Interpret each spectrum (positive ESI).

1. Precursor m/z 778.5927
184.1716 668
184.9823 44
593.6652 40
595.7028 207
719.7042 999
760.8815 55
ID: Tentative composition C42H85NO9P+. A better scan would help confirm this. Much of the strong signal is not assigned to this ion. RT = 51.8 min

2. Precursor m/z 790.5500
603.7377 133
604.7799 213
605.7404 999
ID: Tentative composition C42H79NO10P+. The selected precursor is its M+2 isotope peak. RT = 51.9 min

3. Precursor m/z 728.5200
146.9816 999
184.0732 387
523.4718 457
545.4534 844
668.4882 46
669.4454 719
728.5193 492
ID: C38H76NNaO8P+; most likely C38H76NO8P as [M+Na]+. No structure assigned. RT = 51.9 min.
Fragment ions: m/z 146.9816 C2H5NaO4P+; m/z 669.4454 C35H67NaO8P+ (C3H9N lost); m/z 728.5193 C38H76NNaO8P+ (precursor)

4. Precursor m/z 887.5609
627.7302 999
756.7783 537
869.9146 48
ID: Tentative composition C47H84O13P+. A better scan would help confirm this. Much of the strong signal is not assigned to this ion. RT = 52.0 min

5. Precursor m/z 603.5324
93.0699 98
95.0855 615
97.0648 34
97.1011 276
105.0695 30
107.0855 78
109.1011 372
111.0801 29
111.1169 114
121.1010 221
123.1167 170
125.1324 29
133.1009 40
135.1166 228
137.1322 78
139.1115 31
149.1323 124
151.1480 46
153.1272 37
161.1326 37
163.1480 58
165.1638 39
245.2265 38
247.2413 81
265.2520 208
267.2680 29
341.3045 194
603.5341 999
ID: C39H71O4+; most likely C39H72O5 as [M+H-H2O]+. No structure assigned. RT = 52.1 min.
Fragment ions: m/z 93.0699 C7H9+; m/z 95.0855 C7H11+; m/z 97.0648 C6H9O+; m/z 97.1011 C7H13+; m/z 105.0695 C8H9+; m/z 107.0855 C8H11+; m/z 109.1011 C8H13+; m/z 111.0801 C7H11O+; m/z 111.1169 C8H15+; m/z 121.1010 C9H13+; m/z 123.1167 C9H15+; m/z 125.1324 C9H17+; m/z 133.1009 C10H13+; m/z 135.1166 C10H15+; m/z 137.1322 C10H17+; m/z 139.1115 C9H15O+; m/z 149.1323 C11H17+; m/z 151.1480 C11H19+; m/z 153.1272 C10H17O+; m/z 161.1326 C12H17+; m/z 163.1480 C12H19+; m/z 165.1638 C12H21+; m/z 245.2265 C18H29+; m/z 247.2413 C18H31+; m/z 265.2520 C18H33O+; m/z 267.2680 C18H35O+; m/z 341.3045 C21H41O3+; m/z 603.5341 C39H71O4+ (precursor)

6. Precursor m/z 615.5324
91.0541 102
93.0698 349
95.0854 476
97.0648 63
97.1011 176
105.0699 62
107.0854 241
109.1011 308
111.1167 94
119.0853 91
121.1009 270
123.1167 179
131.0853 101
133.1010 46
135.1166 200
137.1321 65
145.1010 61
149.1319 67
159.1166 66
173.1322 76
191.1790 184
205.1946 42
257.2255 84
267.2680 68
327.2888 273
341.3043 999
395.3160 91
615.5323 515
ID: Tentative composition C40H71O4+. RT = 52.1 min.
Fragment ions: m/z 91.0541 C7H7+; m/z 93.0698 C7H9+; m/z 95.0854 C7H11+; m/z 97.0648 C6H9O+; m/z 97.1011 C7H13+; m/z 105.0699 C8H9+; m/z 107.0854 C8H11+; m/z 109.1011 C8H13+; m/z 111.1167 C8H15+; m/z 119.0853 C9H11+; m/z 121.1009 C9H13+; m/z 123.1167 C9H15+; m/z 131.0853 C10H11+; m/z 133.1010 C10H13+; m/z 135.1166 C10H15+; m/z 137.1321 C10H17+; m/z 145.1010 C11H13+; m/z 149.1319 C11H17+; m/z 159.1166 C12H15+; m/z 173.1322 C13H17+; m/z 191.1790 C14H23+; m/z 205.1946 C15H25+; m/z 257.2255 C19H29+; m/z 267.2680 C18H35O+; m/z 327.2888 C20H39O3+; m/z 341.3043 C21H41O3+; m/z 395.3160 C24H43O4+; m/z 615.5323 C40H71O4+ (precursor)

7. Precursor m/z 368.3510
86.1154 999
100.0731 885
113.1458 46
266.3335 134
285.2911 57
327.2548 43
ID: Tentative composition C23H46NO2+. Much of the strong signal is not assigned to this ion. RT = 52.2 min

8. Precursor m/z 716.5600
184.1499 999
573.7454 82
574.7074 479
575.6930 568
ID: Tentative composition C40H79NO7P+. A better scan would help confirm this. Much of the strong signal is not assigned to this ion. RT = 52.2 min

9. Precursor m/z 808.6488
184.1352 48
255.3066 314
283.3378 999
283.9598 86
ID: Composition C44H90NO11+; not identified further. A better scan would help confirm this. RT = 52.2 min

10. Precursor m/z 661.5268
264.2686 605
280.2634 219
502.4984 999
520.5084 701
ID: Likely the lipid PE-Cer 34:1;O2 (C36H73N2O6P, [M+H]+). RT = 52.5 min.
Fragment ions: m/z 264.2686 C18H34N+; m/z 280.2634 C18H34NO+; m/z 502.4984 C34H64NO+; m/z 520.5084 C34H66NO2+

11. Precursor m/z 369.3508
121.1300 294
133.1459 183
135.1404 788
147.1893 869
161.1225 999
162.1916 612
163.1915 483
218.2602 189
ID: Composition C27H45+; not identified further. A better scan would help confirm this. Much of the strong signal is not assigned to this ion. RT = 52.5 min

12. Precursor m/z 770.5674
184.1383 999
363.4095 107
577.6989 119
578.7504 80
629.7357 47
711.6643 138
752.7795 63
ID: Tentative composition C43H81NO8P+. RT = 52.5 min

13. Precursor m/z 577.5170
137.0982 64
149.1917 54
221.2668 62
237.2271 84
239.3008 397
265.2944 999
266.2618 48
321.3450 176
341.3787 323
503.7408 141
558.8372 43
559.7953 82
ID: Composition C37H69O4+; not identified further. A better scan would help confirm this. RT = 52.9 min

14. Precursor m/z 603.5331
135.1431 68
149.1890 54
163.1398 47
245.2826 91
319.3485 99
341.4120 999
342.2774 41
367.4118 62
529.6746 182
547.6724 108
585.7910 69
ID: Tentative composition C39H71O4+. RT = 53.2 min

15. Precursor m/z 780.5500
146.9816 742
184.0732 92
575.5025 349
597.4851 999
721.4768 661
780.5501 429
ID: C42H80NNaO8P+; most likely C42H80NO8P as [M+Na]+. No structure assigned. RT = 53.2 min.
Fragment ions: m/z 146.9816 C2H5NaO4P+; m/z 721.4768 C39H71NaO8P+ (C3H9N lost); m/z 780.5501 C42H80NNaO8P+ (precursor)

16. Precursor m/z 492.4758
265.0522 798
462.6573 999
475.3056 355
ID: Composition C32H62NO2+; not identified further. A better scan would help confirm this. Much of the strong signal is not assigned to this ion. RT = 53.2 min

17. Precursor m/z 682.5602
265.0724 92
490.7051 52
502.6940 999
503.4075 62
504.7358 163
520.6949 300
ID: Reads as inorganic or metal-containing ion. RT = 53.3 min

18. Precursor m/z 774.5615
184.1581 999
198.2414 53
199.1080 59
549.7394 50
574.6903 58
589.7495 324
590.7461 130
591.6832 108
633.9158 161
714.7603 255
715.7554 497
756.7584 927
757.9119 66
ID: Tentative composition C42H81NO9P+. A better scan would help confirm this. Much of the strong signal is not assigned to this ion. RT = 53.4 min

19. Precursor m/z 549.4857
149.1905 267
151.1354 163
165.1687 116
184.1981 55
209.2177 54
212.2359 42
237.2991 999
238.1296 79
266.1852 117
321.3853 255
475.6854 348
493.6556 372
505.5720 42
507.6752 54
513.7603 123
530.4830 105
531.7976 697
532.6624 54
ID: Composition C35H65O4+; not identified further. A better scan would help confirm this. RT = 53.6 min

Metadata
Source: Homo sapiens
Mass spectrometer: LTQ Orbitrap Velos
Method: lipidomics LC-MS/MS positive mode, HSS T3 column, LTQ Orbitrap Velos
Treatment: icMERS-CoV infection
Time: 0 h
Material: primary human airway epithelial cells
Data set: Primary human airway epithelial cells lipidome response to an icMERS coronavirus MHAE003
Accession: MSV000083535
